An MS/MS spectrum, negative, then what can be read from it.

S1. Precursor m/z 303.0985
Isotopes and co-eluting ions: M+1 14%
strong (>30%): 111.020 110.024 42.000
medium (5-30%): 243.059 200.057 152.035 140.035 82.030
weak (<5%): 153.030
Candidate ion formulas, none certain: C15H15N2O5- 0.54. The first would be C15H16N2O5 as [M-H]-. Assuming C15H15N2O5-: assigned ions: 200.057 C8H10NO5-, 152.035 C7H6NO3-, 140.035 C6H6NO3-, 111.020 C4H3N2O2-, 110.024 C5H4NO2-, 82.030 C4H4NO-, 42.000 CNO-. Retention 2.6 min.

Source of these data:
Organism: Haliotis discus hannai
MS platform: ABI Sciex 5600 TripleTOF
Method: negative ion mode, HILIC
Material: hepatopancreas
Acclimation: 30 °C for 62 days
Treatment: 31 °C acute heat for 3 hours
Run details: heat exposure: group H exposure to 31°C for 3hours; chromatography: HILIC; Acquity UPLC BEH Amide (100 x 2.1mm, 1.7µm)
Study: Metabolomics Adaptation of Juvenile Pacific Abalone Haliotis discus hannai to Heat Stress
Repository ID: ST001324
